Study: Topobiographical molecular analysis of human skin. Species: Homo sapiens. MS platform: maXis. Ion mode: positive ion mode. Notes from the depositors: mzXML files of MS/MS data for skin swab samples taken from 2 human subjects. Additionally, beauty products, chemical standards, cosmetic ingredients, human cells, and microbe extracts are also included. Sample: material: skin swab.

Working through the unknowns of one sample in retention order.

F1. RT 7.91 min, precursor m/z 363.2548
{99.1169=3 | 105.0318=4 = C7H5O+ | 121.0278=5 = C7H5O2+ | 149.0225=100 = C8H5O3+ | 150.0252=15 | 163.0743=14 = C10H11O2+ | 164.0782=11 | 167.0340=9 = C8H7O4+ (C14H28 lost) | 243.0994=3 | 247.1318=5 = C15H19O3+ (C7H16O lost) | 265.1440=7 = C15H21O4+ (C7H14 lost) | 336.3237=4 | 361.2383=2}
Assignment: Tentatively Diheptyl phthalate, CCCCCCCOC(=O)c1ccccc1C(=O)OCCCCCCC or a related isomer (C22H34O4, [M+H]+).
Candidates for C22H34O4 [M+H]+, with the chance of each: 9% diheptyl benzene-1,4-dicarboxylate, CCCCCCCOC(=O)c1ccc(C(=O)OCCCCCCC)cc1; 5% bis(5-methylhexyl) benzene-1,4-dicarboxylate, CC(C)CCCCOC(=O)c1ccc(C(=O)OCCCCC(C)C)cc1; 5% Diheptyl phthalate, CCCCCCCOC(=O)c1ccccc1C(=O)OCCCCCCC; 5% bis(2,4-dimethylpentan-3-yl) benzene-1,4-dicarboxylate, CC(C)C(OC(=O)c1ccc(C(=O)OC(C(C)C)C(C)C)cc1)C(C)C; 3% bis(2-methylhexyl) benzene-1,4-dicarboxylate, CCCCC(C)COC(=O)c1ccc(C(=O)OCC(C)CCCC)cc1; 73% something else

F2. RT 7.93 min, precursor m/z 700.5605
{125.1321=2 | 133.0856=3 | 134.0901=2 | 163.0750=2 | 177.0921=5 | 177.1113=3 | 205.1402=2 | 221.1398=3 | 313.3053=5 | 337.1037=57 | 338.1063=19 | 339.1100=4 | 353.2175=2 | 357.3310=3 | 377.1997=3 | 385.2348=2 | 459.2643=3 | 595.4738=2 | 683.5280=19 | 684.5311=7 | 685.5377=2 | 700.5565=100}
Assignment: C36H78NO11+; most likely C36H74O11 as [M+NH4]+. No structure assigned.

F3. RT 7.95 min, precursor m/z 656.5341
{125.1291=1 | 133.0857=6 | 177.0906=3 | 177.1110=4 | 221.1383=5 | 225.2564=2 = C16H33+ | 265.1642=2 = C12H25O6+ | 269.2831=2 = C18H37O+ | 309.1872=2 = C14H29O7+ | 313.2373=1 | 313.3095=5 = C20H41O2+ | 314.2379=1 | 357.3354=3 = C22H45O3+ | 358.3400=2 | 371.2262=2 = C16H35O9+ | 415.2513=4 = C18H39O10+ | 551.4518=1 = C30H63O8+ (C4H11NO2 lost) | 639.5034=28 = C34H71O10+ (NH3 lost) | 640.5071=12 | 641.5099=3 | 642.5108=1 | 656.5295=100 = precursor}
Assignment: C34H74NO10+; most likely C34H70O10 as [M+NH4]+. No structure assigned. Class: Organooxygen compounds.
Candidates for C34H70O10 [M+NH4]+, with the chance of each: 51% CCCCCCCCCCCCCCCCOCCOCCOCCOCCOCCOCCOCCOCCOCCO; 49% something else

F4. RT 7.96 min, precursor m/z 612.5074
{133.0863=11 | 177.1099=4 | 221.1371=3 | 265.1656=3 | 269.2825=4 = C18H37O+ | 309.1922=6 | 313.3083=4 = C20H41O2+ | 314.3118=2 | 357.3330=6 | 371.2278=6 = C16H35O9+ | 372.2263=3 | 377.1983=2 | 399.2216=2 | 401.2196=2 | 401.3656=2 | 463.4030=2 | 507.4187=3 = C28H59O7+ (C4H11NO2 lost) | 552.4534=2 | 595.4773=52 = C32H67O9+ (NH3 lost) | 596.4808=14 | 597.4848=5 | 612.5021=100 = precursor}
Assignment: Tentatively CCCCCCCCCCCCCCCCOCCOCCOCCOCCOCCOCCOCCOCCO or a related isomer (C32H66O9, [M+NH4]+).
Candidates for C32H66O9 [M+NH4]+, with the chance of each: 55% CCCCCCCCCCCCCCCCOCCOCCOCCOCCOCCOCCOCCOCCO; 45% something else

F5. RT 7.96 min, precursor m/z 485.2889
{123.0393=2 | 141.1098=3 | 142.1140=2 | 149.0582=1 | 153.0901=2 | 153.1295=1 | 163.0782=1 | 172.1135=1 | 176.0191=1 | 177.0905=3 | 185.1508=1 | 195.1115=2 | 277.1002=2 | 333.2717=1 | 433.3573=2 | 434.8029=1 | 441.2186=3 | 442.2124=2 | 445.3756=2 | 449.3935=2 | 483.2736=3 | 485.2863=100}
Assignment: The ion is C27H42NaO6+. Another ion of the same compound would help confirm this.

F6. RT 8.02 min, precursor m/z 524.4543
{133.0850=9 | 177.1108=8 | 221.1375=2 | 225.2550=2 | 269.2828=2 | 283.1749=20 = C12H27O7+ | 284.1783=3 | 313.3073=8 | 314.3125=3 | 357.3351=4 | 358.3419=2 | 507.4242=100 = C28H59O7+ (NH3 lost) | 508.4283=32 | 509.4302=7 | 524.4501=31 = precursor}
Assignment: Tentatively CCCCCCCCCCCCCCCCOCCOCCOCCOCCOCCOCCO or a related isomer (C28H58O7, [M+NH4]+). Class: Organooxygen compounds.
Candidates for C28H58O7 [M+NH4]+, with the chance of each: 53% CCCCCCCCCCCCCCCCOCCOCCOCCOCCOCCOCCO; 47% something else

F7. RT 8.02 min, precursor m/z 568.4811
{105.0319=6 = C7H5O+ | 106.0390=5 | 133.0854=12 | 152.0489=6 | 177.0899=13 | 177.1110=20 | 251.0868=6 | 257.0709=8 | 265.1688=8 | 327.2008=13 = C14H31O8+ | 337.1647=22 | 377.1997=9 | 379.1151=6 | 485.2861=15 | 486.2760=6 | 500.2508=6 | 501.2607=7 | 551.4487=100 = C30H63O8+ (NH3 lost) | 552.4538=18 | 552.5593=6 | 553.4618=15 | 568.4769=74 = precursor}
Assignment: Tentatively CCCCCCCCCCCCCCCCOCCOCCOCCOCCOCCOCCOCCO or a related isomer (C30H62O8, [M+NH4]+). This scan alone may not settle the call.
Candidates for C30H62O8 [M+NH4]+, with the chance of each: 53% CCCCCCCCCCCCCCCCOCCOCCOCCOCCOCCOCCOCCO; 47% something else

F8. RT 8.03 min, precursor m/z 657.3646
{105.0323=2 | 111.0443=2 = C6H7O2+ | 129.0498=1 = C4H10NaO3+ | 131.0882=1 | 137.0976=1 | 175.1347=1 | 177.0900=8 | 178.0927=1 | 179.1027=1 = C9H16NaO2+ | 219.0036=1 | 227.1231=1 = C10H20NaO4+ | 273.1861=1 = C18H25O2+ | 317.1815=1 | 369.1856=1 | 379.1949=2 | 387.1988=2 | 397.3884=1 | 483.3703=1 = C28H51O6+ (C7H3NaO4 lost) | 509.2688=1 | 545.2304=1 = C27H38NaO10+ (C8H16 lost) | 639.4734=1 | 657.3600=100 = precursor}
Assignment: C35H54NaO10+; most likely C35H54O10 as [M+Na]+. No structure assigned. Class: Benzene and substituted derivatives. Another ion of the same compound would help confirm this.

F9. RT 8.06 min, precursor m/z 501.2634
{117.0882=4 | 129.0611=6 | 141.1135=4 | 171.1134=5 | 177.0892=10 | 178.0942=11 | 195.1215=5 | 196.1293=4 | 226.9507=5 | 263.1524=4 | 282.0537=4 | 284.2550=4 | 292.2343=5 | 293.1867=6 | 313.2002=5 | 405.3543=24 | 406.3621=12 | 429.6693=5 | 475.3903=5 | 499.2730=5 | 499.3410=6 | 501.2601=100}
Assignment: Best ion formula, uncertain: C27H42KO6+. Another ion of the same compound would help confirm this.

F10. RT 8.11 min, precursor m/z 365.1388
{93.0366=1 | 121.0276=2 = C7H5O2+ | 127.1500=1 | 128.1503=2 | 133.0784=1 | 149.0214=11 | 150.0246=4 | 151.1481=1 | 152.0587=1 | 157.1261=1 | 163.0718=2 = C8H12NaO2+ | 164.0796=1 | 232.2073=1 | 242.9040=1 | 243.0993=3 | 279.0501=1 | 300.8549=1 | 327.0906=1 | 349.2878=1 | 349.3510=1 | 365.1346=100 = precursor}
Assignment: Tentatively Di(propylene glycol) dibenzoate, CC(COCC(C)OC(=O)c1ccccc1)OC(=O)c1ccccc1 (C20H22O5, [M+Na]+). Another ion of the same compound would help confirm this.

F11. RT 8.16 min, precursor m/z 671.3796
{101.0612=1 | 105.0320=3 | 106.0356=1 | 111.0404=1 = C4H8NaO2+ | 113.0470=1 | 120.8833=1 | 123.0420=1 | 167.1061=1 = C10H15O2+ | 177.0914=5 | 233.1747=1 = C12H25O4+ | 273.1698=2 = C14H25O5+ | 275.1252=1 | 311.2646=1 | 327.2520=4 | 328.2574=2 | 329.2570=1 | 378.1893=1 | 401.2232=1 = C22H34NaO5+ | 483.3709=1 = C28H51O6+ (C8H5NaO4 lost) | 493.7224=1 | 664.8601=1 | 671.3751=100 = precursor}
Assignment: C36H56NaO10+; most likely C36H56O10 as [M+Na]+. No structure assigned. Another ion of the same compound would help confirm this.

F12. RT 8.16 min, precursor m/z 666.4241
{101.0595=8 = C5H9O2+ | 105.0331=29 = C7H5O+ | 111.0427=12 = C6H7O2+ | 129.0557=8 | 177.0899=100 | 178.0943=10 | 183.1033=11 | 291.0810=7 | 327.2506=57 = C19H35O4+ | 328.2550=8 | 377.1941=43 = C21H29O6+ | 378.1995=8 | 456.2895=5 = C24H42NO7+ | 505.2459=6 | 527.3601=27 = C29H51O8+ (C7H9NO2 lost) | 528.3672=11 | 529.3616=6 | 649.3987=16 = C36H57O10+ (NH3 lost) | 650.3883=9 = C35H56NO10+ (CH4 lost) | 663.4717=6 | 664.4985=5 | 666.4166=21 = precursor}
Assignment: C36H60NO10+; most likely C36H56O10 as [M+NH4]+. No structure assigned.

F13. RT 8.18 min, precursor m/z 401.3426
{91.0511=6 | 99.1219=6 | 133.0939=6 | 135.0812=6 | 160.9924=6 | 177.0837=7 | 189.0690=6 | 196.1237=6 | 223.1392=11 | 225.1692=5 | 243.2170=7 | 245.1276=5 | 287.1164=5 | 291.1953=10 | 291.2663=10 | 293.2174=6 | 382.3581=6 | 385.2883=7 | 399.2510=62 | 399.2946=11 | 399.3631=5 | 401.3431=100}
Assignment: Best ion formula, uncertain: C27H45O2+. This scan alone may not settle the call.

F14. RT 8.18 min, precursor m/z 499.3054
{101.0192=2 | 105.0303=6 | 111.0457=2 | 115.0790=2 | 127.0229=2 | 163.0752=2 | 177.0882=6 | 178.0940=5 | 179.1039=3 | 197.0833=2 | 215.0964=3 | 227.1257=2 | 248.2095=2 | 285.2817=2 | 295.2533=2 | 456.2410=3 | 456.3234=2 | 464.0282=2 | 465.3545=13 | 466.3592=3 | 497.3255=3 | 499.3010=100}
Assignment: Best ion formula, uncertain: C28H44NaO6+. Another ion of the same compound would help confirm this.

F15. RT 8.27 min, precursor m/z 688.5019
{108.0885=10 | 125.0950=35 = C8H13O+ | 171.0998=11 = C9H15O3+ | 189.1113=9 = C9H17O4+ | 227.1261=95 = C12H19O4+ | 228.1323=10 | 325.2001=17 = C18H29O5+ | 397.2194=100 | 398.2240=21 | 399.2249=10 | 415.2317=69 = C21H35O8+ | 416.2328=36 | 483.3651=75 = C28H51O6+ | 484.3693=17 | 604.4435=10 = C32H62NO9+ (C5H8O lost) | 653.4565=57 = C37H65O9+ (H2O + NH3 lost) | 654.4639=37 | 671.4823=17 | 672.4591=10 = C36H66NO10+ (CH4 lost) | 685.3905=75 | 686.3979=38 | 688.4949=24 = precursor}
Assignment: The ion is C37H70NO10+.

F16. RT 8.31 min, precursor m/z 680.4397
{101.0579=7 = C5H9O2+ | 105.0321=17 = C7H5O+ | 111.0413=7 | 123.0439=8 = C7H7O2+ | 129.0536=9 = C6H9O3+ | 177.0900=100 | 178.0925=10 | 201.1103=9 = C10H17O4+ | 321.1062=7 | 337.1053=10 = C20H17O5+ | 341.2670=62 = C20H37O4+ | 342.2701=16 | 365.1347=17 | 366.1366=8 | 377.1951=44 = C21H29O6+ | 378.1967=8 | 523.2506=6 = C27H39O10+ (C10H23N lost) | 541.3729=19 = C30H53O8+ (C7H9NO2 lost) | 542.3760=8 | 663.4059=16 = C37H59O10+ (NH3 lost) | 664.4070=8 = C36H58NO10+ (CH4 lost) | 680.4368=28 = precursor}
Assignment: C37H62NO10+; most likely C37H58O10 as [M+NH4]+. No structure assigned.

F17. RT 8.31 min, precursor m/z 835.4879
{101.0554=13 | 105.0326=18 = C7H5O+ | 111.0420=34 = C6H7O2+ | 129.0534=11 = C6H9O3+ | 137.0967=17 = C9H13O+ | 177.0897=100 | 178.0948=23 | 201.1127=15 = C10H17O4+ | 313.2348=51 = C18H33O4+ | 314.2396=10 | 354.1537=9 | 377.1930=54 = C21H29O6+ | 378.2011=21 | 457.3340=13 = C29H45O4+ | 471.3242=15 = C26H47O7+ | 513.3411=43 = C28H49O8+ | 514.3453=21 | 577.2980=27 = C31H45O10+ | 579.3079=11 = C31H47O10+ | 717.5137=29 | 735.5171=55 | 736.5242=28}
Assignment: C45H71O14+; most likely C45H70O14 as [M+H]+. No structure assigned.

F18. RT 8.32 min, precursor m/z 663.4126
{101.0583=7 = C5H9O2+ | 105.0340=25 = C7H5O+ | 111.0443=5 = C6H7O2+ | 123.0436=5 = C7H7O2+ | 129.0529=6 = C6H9O3+ | 177.0894=100 | 178.0919=15 | 179.0913=4 | 201.1110=9 = C10H17O4+ | 301.1378=7 | 341.2664=82 = C20H37O4+ | 341.3155=5 = C25H41+ | 342.2681=24 | 364.1777=6 | 365.1379=9 = C15H25O10+ | 377.1927=57 = C21H29O6+ | 378.2000=11 | 401.2166=5 = C20H33O8+ | 505.2437=8 = C27H37O9+ (C10H22O lost) | 541.3743=19 = C30H53O8+ (C7H6O2 lost) | 542.3766=12 | 643.4773=4}
Assignment: Best ion formula, uncertain: C37H59O10+. Another ion of the same compound would help confirm this.

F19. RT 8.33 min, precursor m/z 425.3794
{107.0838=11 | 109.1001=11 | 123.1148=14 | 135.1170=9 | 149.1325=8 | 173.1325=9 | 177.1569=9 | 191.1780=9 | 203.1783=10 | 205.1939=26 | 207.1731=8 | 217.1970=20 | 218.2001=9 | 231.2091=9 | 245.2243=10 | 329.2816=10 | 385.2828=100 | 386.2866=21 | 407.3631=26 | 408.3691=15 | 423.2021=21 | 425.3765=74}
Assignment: The ion is C30H49O+.

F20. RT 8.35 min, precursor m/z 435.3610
{105.0327=13 | 119.0822=7 | 121.1019=8 = C9H13+ | 122.1038=7 | 135.0234=10 | 137.0347=22 = C4H10O3P+ | 141.1626=53 = C10H21+ | 155.0453=100 = C4H12O4P+ | 156.0512=7 | 158.1094=7 | 165.0180=8 | 223.1451=12 | 231.2313=7 | 277.1922=39 = C14H30O3P+ (C10H22O lost) | 278.1957=7 | 295.2001=79 = C14H32O4P+ (C10H20 lost) | 296.2040=7 | 324.1308=7 | 354.1871=8 | 368.3457=7 | 416.3557=8 | 435.3616=12 = precursor}
Assignment: Best ion formula, uncertain: C24H52O4P+.

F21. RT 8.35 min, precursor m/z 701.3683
{105.0735=3 | 157.0637=3 = C11H9O+ | 163.0746=5 = C10H11O2+ | 177.0873=6 | 193.1227=3 = C12H17O2+ | 203.1914=3 | 223.1450=4 | 273.1762=3 | 337.1031=33 | 338.1076=14 | 339.1022=4 | 343.1493=3 | 360.1650=3 | 365.1247=4 | 377.1933=4 | 422.3650=3 | 448.2879=3 | 668.5147=3 | 680.4866=3 | 693.2072=4 | 697.4378=4 | 701.3612=100 = precursor}
Assignment: C37H58KO10+; most likely C37H58O10 as [M+K]+. No structure assigned. Another ion of the same compound would help confirm this.

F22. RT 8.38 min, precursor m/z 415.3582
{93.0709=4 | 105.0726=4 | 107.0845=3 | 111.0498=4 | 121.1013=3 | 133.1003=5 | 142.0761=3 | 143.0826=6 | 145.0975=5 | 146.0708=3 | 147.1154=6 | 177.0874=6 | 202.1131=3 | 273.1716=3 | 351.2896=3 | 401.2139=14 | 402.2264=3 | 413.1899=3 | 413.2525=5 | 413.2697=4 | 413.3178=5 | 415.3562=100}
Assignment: Best ion formula, uncertain: C28H47O2+.
